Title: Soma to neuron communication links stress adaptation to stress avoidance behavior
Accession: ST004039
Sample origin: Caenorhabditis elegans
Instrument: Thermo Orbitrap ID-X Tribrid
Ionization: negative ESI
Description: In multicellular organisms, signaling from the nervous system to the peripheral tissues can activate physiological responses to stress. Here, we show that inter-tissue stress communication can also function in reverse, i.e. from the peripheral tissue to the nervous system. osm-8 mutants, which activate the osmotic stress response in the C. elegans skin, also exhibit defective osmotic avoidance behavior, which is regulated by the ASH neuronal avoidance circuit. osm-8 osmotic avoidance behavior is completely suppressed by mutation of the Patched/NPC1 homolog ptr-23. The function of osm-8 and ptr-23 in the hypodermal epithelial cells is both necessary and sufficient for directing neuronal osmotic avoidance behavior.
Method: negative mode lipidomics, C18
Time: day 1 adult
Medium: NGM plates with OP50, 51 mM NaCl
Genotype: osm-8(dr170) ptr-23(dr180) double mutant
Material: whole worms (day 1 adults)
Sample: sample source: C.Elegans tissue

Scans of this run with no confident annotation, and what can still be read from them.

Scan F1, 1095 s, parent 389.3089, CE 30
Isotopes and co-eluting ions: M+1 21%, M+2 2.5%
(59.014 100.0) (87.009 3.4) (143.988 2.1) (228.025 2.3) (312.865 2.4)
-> Tentative composition C22H45O3S-. A better scan would help confirm this. (p = 0.71)

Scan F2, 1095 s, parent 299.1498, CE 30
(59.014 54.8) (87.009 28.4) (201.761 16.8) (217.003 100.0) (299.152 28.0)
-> Composition C15H23O6-; not identified further. Another ion of the same compound would help confirm this. The spectrum may be mixed.

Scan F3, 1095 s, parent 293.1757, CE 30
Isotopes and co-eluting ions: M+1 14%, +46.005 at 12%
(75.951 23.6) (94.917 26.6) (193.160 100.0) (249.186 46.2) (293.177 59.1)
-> Mass differences fit CO2 to 249.186. Likely formula C17H26O4 ([M-H]-, ion C17H25O4-). (p = 0.70).
Ranked candidates for C17H26O4 [M-H]-: CC(C(=O)O)C(=O)OC1(C(C)C)C2CC3CC(C2)CC1C3 (9%); CC(C(=O)O)C(=O)OC1(C(C)C)CC2CC1C1CCCC21 (4%); none of these (87%)

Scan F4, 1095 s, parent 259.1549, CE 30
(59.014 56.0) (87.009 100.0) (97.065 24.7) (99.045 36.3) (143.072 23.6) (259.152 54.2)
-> Likely formula C12H22O3 ([M+HCOO]-, ion C13H23O5-). (p = 0.72) The spectrum may be mixed.

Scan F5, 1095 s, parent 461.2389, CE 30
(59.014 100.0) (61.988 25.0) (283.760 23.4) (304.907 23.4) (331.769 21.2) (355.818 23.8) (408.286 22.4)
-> Tentative composition C22H37O10-. A better scan would help confirm this. Much of the strong signal is not assigned to this ion. The spectrum may be mixed.

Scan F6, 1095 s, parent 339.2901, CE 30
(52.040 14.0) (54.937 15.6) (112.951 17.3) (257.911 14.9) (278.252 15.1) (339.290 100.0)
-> Tentative composition C21H39O3-. The spectrum may be mixed.

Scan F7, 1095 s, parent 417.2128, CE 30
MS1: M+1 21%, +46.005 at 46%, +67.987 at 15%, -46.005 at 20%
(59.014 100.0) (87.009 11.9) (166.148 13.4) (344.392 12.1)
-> Composition C20H33O9-; not identified further. A better scan would help confirm this. (p = 0.95)

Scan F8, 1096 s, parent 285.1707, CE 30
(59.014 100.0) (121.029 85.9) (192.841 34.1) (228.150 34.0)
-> Tentative composition C15H25O5-. (p = 0.87) The spectrum may be mixed.

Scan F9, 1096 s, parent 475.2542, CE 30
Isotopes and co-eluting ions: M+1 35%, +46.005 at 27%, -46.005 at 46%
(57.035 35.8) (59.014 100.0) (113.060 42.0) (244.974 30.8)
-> Tentative composition C23H39O10-. Another ion of the same compound would help confirm this. (p = 0.78)

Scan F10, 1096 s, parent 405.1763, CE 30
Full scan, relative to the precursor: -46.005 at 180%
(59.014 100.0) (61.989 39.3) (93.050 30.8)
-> Tentative composition C18H29O10-. (p = 0.72)

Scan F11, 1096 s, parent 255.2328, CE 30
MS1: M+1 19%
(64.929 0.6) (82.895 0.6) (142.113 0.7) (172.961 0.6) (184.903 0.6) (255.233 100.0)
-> Tentative composition C16H31O2-. A better scan would help confirm this.

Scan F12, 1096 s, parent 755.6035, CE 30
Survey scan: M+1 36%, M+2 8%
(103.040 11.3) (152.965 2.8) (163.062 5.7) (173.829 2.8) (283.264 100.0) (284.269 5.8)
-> Tentative composition C44H83O9-. A better scan would help confirm this. (p = 0.69)

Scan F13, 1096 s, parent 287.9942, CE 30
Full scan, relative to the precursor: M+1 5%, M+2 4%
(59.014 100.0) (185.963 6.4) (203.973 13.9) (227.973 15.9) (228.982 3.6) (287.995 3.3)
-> Mass differences fit C2H4O2 to 227.973. Tentative formulas, best first: C8H8N3O5P2-, score 0.58; C6H11NO8PS-, score 0.13. Top candidate: [M-H]- of C8H9N3O5P2.

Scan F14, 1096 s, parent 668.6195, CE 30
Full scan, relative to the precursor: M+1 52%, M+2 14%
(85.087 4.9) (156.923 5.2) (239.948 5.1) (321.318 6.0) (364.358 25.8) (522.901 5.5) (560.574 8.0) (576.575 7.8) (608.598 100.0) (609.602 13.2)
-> Mass differences fit C2H4O2 to 608.598. Tentatively the lipid Cer 39:0;O2 (C39H79NO3, [M+CH3COO]-). A better scan would help confirm this. (p = 0.67)

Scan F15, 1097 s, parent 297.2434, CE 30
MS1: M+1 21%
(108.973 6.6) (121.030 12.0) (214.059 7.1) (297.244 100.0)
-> Tentative composition C18H33O3-. A better scan would help confirm this.

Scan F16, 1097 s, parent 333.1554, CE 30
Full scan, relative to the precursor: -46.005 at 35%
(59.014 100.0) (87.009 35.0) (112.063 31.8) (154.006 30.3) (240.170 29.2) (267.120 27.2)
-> Composition C15H25O8-; not identified further. A better scan would help confirm this. (p = 0.92)

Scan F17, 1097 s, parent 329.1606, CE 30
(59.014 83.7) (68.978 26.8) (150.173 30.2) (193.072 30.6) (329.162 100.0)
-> Composition C16H25O7-; not identified further. A better scan would help confirm this. (p = 0.94) The spectrum may be mixed.

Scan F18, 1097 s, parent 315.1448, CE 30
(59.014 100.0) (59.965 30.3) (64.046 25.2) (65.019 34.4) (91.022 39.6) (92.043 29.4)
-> Tentative composition C15H23O7-. A better scan would help confirm this. Much of the strong signal is not assigned to this ion. The spectrum may be mixed.

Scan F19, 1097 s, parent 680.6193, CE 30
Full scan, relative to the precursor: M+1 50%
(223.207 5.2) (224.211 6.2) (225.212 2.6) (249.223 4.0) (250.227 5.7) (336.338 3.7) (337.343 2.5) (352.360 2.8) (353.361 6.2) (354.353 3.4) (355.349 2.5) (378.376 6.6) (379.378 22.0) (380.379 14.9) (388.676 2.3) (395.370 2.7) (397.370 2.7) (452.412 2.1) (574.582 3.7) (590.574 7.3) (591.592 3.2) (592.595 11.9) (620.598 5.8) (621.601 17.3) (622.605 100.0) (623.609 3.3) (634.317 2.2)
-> Tentative composition C42H82NO5-. Much of the strong signal is not assigned to this ion.
